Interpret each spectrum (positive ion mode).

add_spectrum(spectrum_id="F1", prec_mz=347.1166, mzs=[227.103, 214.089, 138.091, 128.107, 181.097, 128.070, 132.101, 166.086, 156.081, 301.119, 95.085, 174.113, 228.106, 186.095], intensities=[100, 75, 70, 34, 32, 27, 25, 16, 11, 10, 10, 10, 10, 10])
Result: Formula candidates: C16H19N4O3S+ (93% of fragment height). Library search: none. Observed at 4.1 min.

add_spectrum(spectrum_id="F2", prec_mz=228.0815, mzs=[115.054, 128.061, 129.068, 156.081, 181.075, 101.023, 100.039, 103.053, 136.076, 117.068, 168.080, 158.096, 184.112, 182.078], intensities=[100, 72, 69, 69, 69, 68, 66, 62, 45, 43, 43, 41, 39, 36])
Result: Formula candidates: C14H14NS+ (62% of fragment height). If right, neutral C14H13NS, [M+H]+. Assuming C14H14NS+: fragment formulas: 184.112 C13H14N+, 168.080 C12H10N+, 158.096 C11H12N+, 156.081 C11H10N+, 129.068 C10H9+, 117.068 C9H9+, 115.054 C9H7+, 103.053 C8H7+. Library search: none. Observed at 4.1 min.

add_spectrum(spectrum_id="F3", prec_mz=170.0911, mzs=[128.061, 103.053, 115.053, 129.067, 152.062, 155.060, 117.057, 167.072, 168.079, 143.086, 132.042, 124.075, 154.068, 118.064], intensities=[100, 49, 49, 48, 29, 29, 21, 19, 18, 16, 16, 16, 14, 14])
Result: Ion formula probably C7H12N3O2+. Much of the strong signal is not assigned to this ion. Observed at 4.3 min.

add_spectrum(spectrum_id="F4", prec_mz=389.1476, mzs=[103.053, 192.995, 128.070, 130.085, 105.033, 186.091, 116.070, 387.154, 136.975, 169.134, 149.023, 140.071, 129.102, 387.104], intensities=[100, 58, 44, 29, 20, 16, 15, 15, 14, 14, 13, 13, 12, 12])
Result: By mass alone: 116.070 C5H10NO2+. No formula scored well. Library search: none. Observed at 4.3 min.

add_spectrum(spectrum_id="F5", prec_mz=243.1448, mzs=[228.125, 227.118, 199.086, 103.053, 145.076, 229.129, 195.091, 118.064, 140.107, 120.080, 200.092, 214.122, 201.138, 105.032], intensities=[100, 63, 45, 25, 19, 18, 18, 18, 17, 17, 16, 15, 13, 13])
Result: C15H19N2O+; most likely C15H18N2O as [M+H]+. No structure assigned. Observed at 4.3 min.
Assigned peaks: 227.118: C14H15N2O+ (loss of CH4); 214.122: C14H16NO+ (loss of CH3N); 201.138: C13H17N2+ (loss of C2H2O); 199.086: C12H11N2O+ (loss of C3H8); 195.091: C13H11N2+ (loss of C2H8O); 145.076: C9H9N2+ (loss of C6H10O); 140.107: C8H14NO+; 118.064: C8H8N+; 105.032: C7H5O+; 103.053: C8H7+

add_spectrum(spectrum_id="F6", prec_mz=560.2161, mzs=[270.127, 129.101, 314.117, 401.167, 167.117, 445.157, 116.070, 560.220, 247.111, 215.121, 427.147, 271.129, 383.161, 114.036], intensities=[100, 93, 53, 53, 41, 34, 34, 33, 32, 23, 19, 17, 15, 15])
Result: By mass alone: 116.070 C5H10NO2+. No formula scored well. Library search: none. Observed at 4.4 min.

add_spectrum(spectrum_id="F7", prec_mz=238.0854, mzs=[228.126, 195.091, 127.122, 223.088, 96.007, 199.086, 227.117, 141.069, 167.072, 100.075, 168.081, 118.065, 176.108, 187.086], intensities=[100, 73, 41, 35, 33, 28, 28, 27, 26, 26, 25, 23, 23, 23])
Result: No formula scored well. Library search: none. Observed at 4.4 min.

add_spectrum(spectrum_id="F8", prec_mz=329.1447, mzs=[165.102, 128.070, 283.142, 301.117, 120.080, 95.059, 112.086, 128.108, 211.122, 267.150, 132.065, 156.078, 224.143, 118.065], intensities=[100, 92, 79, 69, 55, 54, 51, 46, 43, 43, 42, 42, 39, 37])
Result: Formula candidates: C18H21N2O4+ (100% of fragment height). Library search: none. Observed at 4.4 min.

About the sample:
Source: Photorhabdus or Xenorhabdus
MS platform: impact
Preparation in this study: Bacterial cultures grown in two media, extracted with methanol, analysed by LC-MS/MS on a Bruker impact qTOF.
Extract: methanol
Material: bacterial culture extract
Method: Bruker impact qTOF LC-MS/MS
Study: PhotoXeno Thai screen
Accession: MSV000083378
